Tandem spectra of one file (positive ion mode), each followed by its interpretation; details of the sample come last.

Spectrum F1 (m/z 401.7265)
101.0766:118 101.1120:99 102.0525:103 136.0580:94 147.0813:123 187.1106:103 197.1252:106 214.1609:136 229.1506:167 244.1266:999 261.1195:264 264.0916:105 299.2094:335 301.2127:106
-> No confident formula. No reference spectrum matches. Eluted at 2.2 min.

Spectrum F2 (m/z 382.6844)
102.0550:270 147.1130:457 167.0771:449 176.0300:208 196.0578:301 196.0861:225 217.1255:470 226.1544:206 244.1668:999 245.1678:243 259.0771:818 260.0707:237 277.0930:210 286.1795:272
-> Low-mass fragments fit 102.0550 C4H8NO2+. No confident formula. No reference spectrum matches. Eluted at 2.2 min.

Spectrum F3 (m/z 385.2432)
169.1327:166[C9H17N2O+] 183.1495:147[C10H19N2O+] 196.0723:132[C8H10N3O3+ (loss of C10H23NO2)] 197.1340:270[C15H17+ (loss of C3H16N4O5)] 211.1445:355[C11H19N2O2+ (loss of C7H14N2O3)] 235.1264:138[C9H19N2O5+ (loss of C9H14N2)] 244.1666:524 259.0802:297 259.1384:199[C10H19N4O4+ (loss of C8H14O)] 266.1262:209 277.0765:137 286.1793:383 314.1660:145 385.2428:999[precursor]
-> Ion C18H33N4O5+, likely [M+H]+ of C18H32N4O5; structure open. Likely class: Polypeptides. This scan alone may not settle the call. (p = 0.91). Eluted at 2.2 min.

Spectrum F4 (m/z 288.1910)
86.0985:259 98.0977:43[C6H12N+ (loss of C7H14N2O4)] 106.0526:48 118.0904:113 129.1037:48[C6H13N2O+ (loss of C7H13NO3)] 132.0826:42 171.0855:39 171.1144:519[C8H15N2O2+ (loss of C5H11NO2)] 175.1084:270[C7H15N2O3+ (loss of C6H11NO)] 176.1092:59 213.0893:49 243.1635:51 261.2068:41 288.1920:999[precursor]
-> Ion C13H26N3O4+, likely [M+H]+ of C13H25N3O4; structure open. Likely class: Polypeptides. This scan alone may not settle the call. (p = 0.93). Eluted at 2.2 min.
Possible structures for C13H25N3O4 [M+H]+ (probability): Leu-Gly-Val, CC(C)CC(N)C(=O)NCC(=O)NC(C(=O)O)C(C)C 0.25; Ile-Gly-Val, CCC(C)C(N)C(=O)NCC(=O)NC(C(=O)O)C(C)C 0.15; none of these 0.60

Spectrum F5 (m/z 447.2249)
183.1479:159[C10H19N2O+] 200.1536:150 212.1576:174 230.1451:298 253.1276:187 279.1346:505 314.2172:239[C17H32NO2S+ (loss of C2H3N3O4)] 315.1432:222[C16H19N4O3+ (loss of C3H16O3S)] 366.1862:146 366.2108:274 378.1882:159 396.2265:146 432.2349:274 447.2250:999[precursor]
-> Ion C19H35N4O6S+, likely [M+H]+ of C19H34N4O6S; structure open. This scan alone may not settle the call. (p = 0.79). Eluted at 2.2 min.

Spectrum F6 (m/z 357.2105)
86.0992:282 102.0589:405 129.0785:225 129.1002:243[C6H13N2O+] 130.0526:290 148.0618:999[C5H10NO4+] 181.0988:279 198.1272:225[C14H16N+ (loss of C2H13N3O5)] 226.1199:881 229.1001:218 261.1466:512 262.1469:310 297.2238:315 339.2056:207[C16H27N4O4+ (loss of H2O)]
-> Ion C16H29N4O5+, likely [M+H]+ of C16H28N4O5; structure open. This scan alone may not settle the call. (p = 0.82). Eluted at 2.3 min.
Possible structures for C16H28N4O5 [M+H]+ (probability): Pro-Gln-Ile, CCC(C)C(NC(=O)C(CCC(N)=O)NC(=O)C1CCCN1)C(=O)O 0.14; none of these 0.86

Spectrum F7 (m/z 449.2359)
183.1447:74 198.0949:68 229.1011:66[C18H13+] 254.0768:55[C10H12N3O5+ (loss of C12H21NO)] 259.1517:64[C13H23O5+ (loss of C9H10N4O)] 279.0338:55[C10H7N4O6+ (loss of C12H26)] 279.1322:999 280.1316:177[C13H18N3O4+ (loss of C9H15NO2)] 296.1613:50 366.2075:82 396.2074:64 401.1768:64[C20H25N4O5+ (loss of C2H8O)] 432.2234:81 449.2368:161[precursor]
-> Ion C22H33N4O6+, likely [M+H]+ of C22H32N4O6; structure open. This scan alone may not settle the call. (p = 0.88). Eluted at 2.3 min.

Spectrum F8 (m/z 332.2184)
86.0963:130[C5H12N+] 187.1410:273 188.1447:181[C13H18N+ (loss of C2H12N2O5)] 202.1162:115[C8H16N3O3+ (loss of C7H14O2)] 203.1099:97 215.1388:999[C10H19N2O3+ (loss of C5H11NO2)] 216.1406:230 217.0905:98 219.1324:665[C9H19N2O4+ (loss of C6H11NO)] 296.2081:130 313.1577:109 314.2119:113 317.1456:100 332.2153:700[precursor]
-> Ion C15H30N3O5+, likely [M+H]+ of C15H29N3O5; structure open. This scan alone may not settle the call. (p = 0.91). Eluted at 2.3 min.
Possible structures for C15H29N3O5 [M+H]+ (probability): Leu-Thr-Val, CC(C)CC(N)C(=O)NC(C(=O)NC(C(=O)O)C(C)C)C(C)O 0.16; Ile-Thr-Val, CCC(C)C(N)C(=O)NC(C(=O)NC(C(=O)O)C(C)C)C(C)O 0.08; none of these 0.76

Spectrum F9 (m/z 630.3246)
146.0830:60 183.1336:62[C7H15N6+] 217.1088:80 227.1116:83 229.1505:73 244.1302:999 245.1279:130[C14H17N2O2+] 272.1407:73 314.1404:62 359.2143:65 375.1866:62 627.2786:122 628.2800:104 630.3252:718[precursor]
-> Tentative composition C30H44N7O8+. This scan alone may not settle the call. (p = 0.73). Eluted at 2.4 min.

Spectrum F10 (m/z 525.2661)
175.0967:28 211.1403:30 217.1583:20 226.1000:21 227.0915:34 244.1285:999[C10H18N3O4+] 245.1329:100 289.1054:20 357.2137:32 379.1932:43 423.2136:21 525.2627:263[precursor]
-> Ion C23H37N6O8+, likely [M+H]+ of C23H36N6O8; structure open. Likely class: Polypeptides. This scan alone may not settle the call. (p = 0.84). Eluted at 2.4 min.

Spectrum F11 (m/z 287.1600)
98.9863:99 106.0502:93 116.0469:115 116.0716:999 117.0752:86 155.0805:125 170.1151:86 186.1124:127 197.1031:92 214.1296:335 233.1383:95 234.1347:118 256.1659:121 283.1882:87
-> Low-mass fragments fit 116.0716 C5H10NO2+. Formula candidates: C13H23N2O5+, score 0.14. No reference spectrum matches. Eluted at 2.4 min.

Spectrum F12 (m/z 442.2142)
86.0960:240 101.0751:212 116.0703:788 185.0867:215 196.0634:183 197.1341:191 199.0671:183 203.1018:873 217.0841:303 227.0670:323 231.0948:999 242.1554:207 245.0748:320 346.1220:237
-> Low-mass fragments fit 116.0703 C5H10NO2+, 86.0960 C5H12N+. No confident formula. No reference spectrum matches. Eluted at 2.4 min.

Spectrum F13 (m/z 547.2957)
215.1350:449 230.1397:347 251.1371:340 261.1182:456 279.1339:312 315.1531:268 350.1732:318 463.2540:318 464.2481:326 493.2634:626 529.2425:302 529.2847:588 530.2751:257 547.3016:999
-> Mass differences fit H2O to 529.2847, 3 H2O to 493.2634. Formula candidates: C24H43N4O10+, score 0.23; C29H43N2O8+, score 0.21. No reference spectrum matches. Eluted at 2.4 min.

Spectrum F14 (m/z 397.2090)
113.0703:76[C5H9N2O+] 132.1043:159 183.1504:130[C10H19N2O+] 184.1214:109 213.1243:66[C10H17N2O3+ (loss of C8H12N2O3)] 215.1403:334 229.1502:726 238.1228:80[C16H16NO+ (loss of C2H13N3O5)] 266.1145:446 351.2000:999[C17H27N4O4+ (loss of CH2O2)] 352.2066:136 379.1977:264[C18H27N4O5+ (loss of H2O)] 380.1874:84 397.2092:581[precursor]
-> Ion C18H29N4O6+, likely [M+H]+ of C18H28N4O6; structure open. This scan alone may not settle the call. (p = 0.80). Eluted at 2.5 min.

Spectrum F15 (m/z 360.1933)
106.0517:120 172.1073:82[C7H14N3O2+ (loss of C9H16O2S)] 201.1014:111 202.0869:89 212.1407:150 229.0821:70 229.1505:538 230.0298:85 230.1077:80 230.1598:153 245.1272:132[C14H17N2O2+ (loss of C2H13NO2S)] 263.1168:97 273.0895:72[C11H17N2O4S+ (loss of C5H13N)] 360.1974:999[precursor]
-> Tentative composition C16H30N3O4S+. This scan alone may not settle the call. (p = 0.70). Eluted at 2.5 min.
Possible structures for C16H29N3O4S [M+H]+ (probability): Met-Leu-Pro, CSCCC(N)C(=O)NC(CC(C)C)C(=O)N1CCCC1C(=O)O 0.06; Met-Ile-Pro, CCC(C)C(NC(=O)C(N)CCSC)C(=O)N1CCCC1C(=O)O 0.06; none of these 0.88

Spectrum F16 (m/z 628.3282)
186.1297:60[C13H16N+] 243.1201:93 256.1312:63 284.1199:224 285.1082:53 300.1619:60 302.1337:99 318.1627:104 369.2129:74 415.1435:110[C16H23N4O9+] 415.2172:999 416.2198:124 626.2687:57 628.3314:599[precursor]
-> Ion C27H46N7O10+, likely [M+H]+ of C27H45N7O10; structure open. This scan alone may not settle the call. (p = 0.91). Eluted at 2.5 min.

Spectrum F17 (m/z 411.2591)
110.0775:63 127.0786:55 147.0787:75 153.1038:103[C8H13N2O+] 169.1388:107 188.1070:64[C12H14NO+] 197.1293:91[C10H17N2O2+] 213.1255:51 215.1386:703[C10H19N2O3+ (loss of C10H16N2O2)] 216.1471:92 298.1791:244 312.1848:70 393.2530:110[C20H33N4O4+ (loss of H2O)] 411.2577:999[precursor]
-> Ion C20H35N4O5+, likely [M+H]+ of C20H34N4O5; structure open. This scan alone may not settle the call. (p = 0.86). Eluted at 2.6 min.

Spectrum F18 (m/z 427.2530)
128.1104:253 148.0595:531[C5H10NO4+] 186.1254:599 195.1111:237[C10H15N2O2+] 213.1229:273[C10H17N2O3+] 214.1209:275 215.1412:848 247.1207:347 272.1546:529 284.1216:541[C12H18N3O5+ (loss of C8H17NO)] 369.2175:218 397.2108:304[C18H29N4O6+ (loss of C2H6)] 409.2448:484[C20H33N4O5+ (loss of H2O)] 427.2527:999[precursor]
-> Tentative composition C20H35N4O6+. This scan alone may not settle the call. (p = 0.77). Eluted at 2.6 min.

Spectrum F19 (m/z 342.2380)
183.1481:79[C10H19N2O+ (loss of C7H13NO3)] 184.1512:14 199.1833:12 211.1413:133[C11H19N2O2+ (loss of C6H13NO2)] 212.1471:19 227.1722:12 229.1537:562[C11H21N2O3+ (loss of C6H11NO)] 230.1574:101 231.1639:15 303.1459:12 324.2255:14 342.2392:999[precursor]
-> Ion C17H32N3O4+, likely [M+H]+ of C17H31N3O4; structure open. (p = 0.74). Eluted at 2.6 min.
Possible structures for C17H31N3O4 [M+H]+ (probability): diprotin A, CCC(C)C(N)C(=O)N1CCCC1C(=O)NC(C(=O)O)C(C)CC 0.19; Leu-Pro-Ile, CCC(C)C(NC(=O)C1CCCN1C(=O)C(N)CC(C)C)C(=O)O 0.05; Ile-Pro-Leu, CCC(C)C(N)C(=O)N1CCCC1C(=O)NC(CC(C)C)C(=O)O 0.04; none of these 0.72

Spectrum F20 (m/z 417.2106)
116.0796:121 120.0840:195 127.0896:123 128.0745:133 155.0876:360 173.0006:113 213.1587:120[C11H21N2O2+] 217.1176:210[C9H17N2O4+] 257.0678:114[C12H9N4O3+ (loss of C9H20O2)] 263.1481:254[C13H19N4O2+ (loss of C8H10O3)] 264.1292:131 274.1465:118 302.1483:999[C16H20N3O3+ (loss of C5H9NO2)] 303.1469:198
-> Ion C21H29N4O5+, likely [M+H]+ of C21H28N4O5; structure open. This scan alone may not settle the call. (p = 0.73). Eluted at 2.6 min.

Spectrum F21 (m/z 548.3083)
106.0519:240 141.0943:229 207.1105:244 211.1419:229 228.9134:229 229.1624:236 233.1048:390 235.1476:340[C18H19+] 269.1535:258[C18H21O2+] 286.1724:999 365.1889:247 384.1578:247 511.2752:272 546.7507:272
-> Ion C27H42N5O7+, likely [M+H]+ of C27H41N5O7; structure open. Likely class: Polypeptides. This scan alone may not settle the call. (p = 0.83). Eluted at 2.6 min.

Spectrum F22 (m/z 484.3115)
147.0762:82[C5H11N2O3+] 155.0826:166[C7H11N2O2+] 185.1641:123[C10H21N2O+] 215.1395:460[C10H19N2O3+] 229.1338:76[C14H17N2O+] 229.1581:133[C16H21O+] 252.1672:85[C8H22N5O4+] 270.1259:81 272.1563:351[C7H22N5O6+] 280.1407:84[C12H18N5O3+] 301.1570:91 309.1713:85[C17H25O5+ (loss of C6H17N5O)] 395.2217:119[C20H31N2O6+ (loss of C3H11N3)] 484.3151:999[precursor]
-> Ion C23H42N5O6+, likely [M+H]+ of C23H41N5O6; structure open. Likely class: Polypeptides. This scan alone may not settle the call. (p = 0.91). Eluted at 2.7 min.
Possible structures for C23H41N5O6 [M+H]+ (probability): CC(C)CC(NC(=O)C(N)C(C)C)C(=O)NCC(=O)N1CCCC1C(=O)NC(C(=O)O)C(C)C 0.18; none of these 0.82

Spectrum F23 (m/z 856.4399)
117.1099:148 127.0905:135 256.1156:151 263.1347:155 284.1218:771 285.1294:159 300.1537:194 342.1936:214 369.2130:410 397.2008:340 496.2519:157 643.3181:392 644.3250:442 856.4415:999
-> Ion C37H62N9O14+, likely [M+H]+ of C37H61N9O14; structure open. Likely class: Carboxylic acids and derivatives. This scan alone may not settle the call. (p = 0.78). Eluted at 2.7 min.

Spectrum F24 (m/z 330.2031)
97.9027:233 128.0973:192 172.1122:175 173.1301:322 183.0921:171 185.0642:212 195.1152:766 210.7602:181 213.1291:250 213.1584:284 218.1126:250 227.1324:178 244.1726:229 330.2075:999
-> No confident formula. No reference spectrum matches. Eluted at 2.7 min.

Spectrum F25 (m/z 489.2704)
98.0611:72[C5H8NO+] 116.0723:73[C5H10NO2+] 126.0563:77[C6H8NO2+] 136.0741:100 183.1506:118[C10H19N2O+] 211.1415:277 233.1275:243[C13H17N2O2+] 234.1353:82[C10H20NO5+] 261.1223:116[C14H17N2O3+] 263.1382:257[C14H19N2O3+] 279.1287:148[C9H19N4O6+] 374.2096:156 376.1952:96 489.2712:999[precursor]
-> Tentatively CC(C)CC(N)C(=O)N1CCCC1C(=O)NC(Cc1ccc(O)cc1)C(=O)N1CCCC1C(=O)O or a related isomer (C25H36N4O6, [M+H]+). Likely class: Polypeptides. This scan alone may not settle the call. (p = 0.52). Eluted at 2.7 min.
Possible structures for C25H36N4O6 [M+H]+ (probability): CC(C)CC(N)C(=O)N1CCCC1C(=O)NC(Cc1ccc(O)cc1)C(=O)N1CCCC1C(=O)O 0.27; CCC(C)C(N)C(=O)N1CCCC1C(=O)NC(Cc1ccc(O)cc1)C(=O)N1CCCC1C(=O)O (in silico) 0.04; none of these 0.69

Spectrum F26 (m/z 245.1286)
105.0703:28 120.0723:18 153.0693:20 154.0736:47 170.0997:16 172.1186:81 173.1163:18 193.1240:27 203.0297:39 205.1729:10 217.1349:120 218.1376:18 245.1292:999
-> The ion is C14H17N2O2+. This scan alone may not settle the call. Eluted at 2.7 min.

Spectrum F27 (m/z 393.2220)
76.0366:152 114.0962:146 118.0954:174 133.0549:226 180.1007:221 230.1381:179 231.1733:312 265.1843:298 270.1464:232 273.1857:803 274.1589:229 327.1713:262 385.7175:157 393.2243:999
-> Low-mass fragments fit 118.0954 C4H12N3O+. No confident formula. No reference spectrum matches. Eluted at 2.7 min.

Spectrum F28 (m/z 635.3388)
181.0967:60[C9H13N2O2+] 195.0169:52 211.1454:45 217.1174:316 218.1121:53[C8H16N3O4+] 271.1273:50 314.1716:999 315.1773:329 391.2436:44 419.2351:65 427.2548:201 617.3297:186[C30H45N6O8+ (loss of H2O)] 618.3170:45[C30H44N5O9+ (loss of NH3)] 635.3392:508[precursor]
-> Tentative composition C30H47N6O9+. (p = 0.75). Eluted at 2.7 min.

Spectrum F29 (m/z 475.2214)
148.0305:126 166.1093:122 178.1311:96 186.0968:107 211.1241:158 214.1147:105 220.0587:119 229.1456:999 230.1445:163 245.1223:184 247.0788:168 284.1224:123[C12H18N3O5+ (loss of C8H17NO2S)] 305.1807:91 475.2246:317[precursor]
-> Ion C20H35N4O7S+, likely [M+H]+ of C20H34N4O7S; structure open. This scan alone may not settle the call. (p = 0.80). Eluted at 2.7 min.
Possible structures for C20H34N4O7S [M+H]+ (probability): CCC(C)C(NC(=O)C1CCCN1C(=O)C(CCSC)NC(=O)C(N)CC(=O)O)C(=O)O (in silico) 0.08; CSCCC(NC(=O)C(N)CC(=O)O)C(=O)N1CCCC1C(=O)NC(CC(C)C)C(=O)O (in silico) 0.03; none of these 0.89

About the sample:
Mass spectrometer: maXis
Run type: blank
Title: Staphylococcus healthy skin isolates
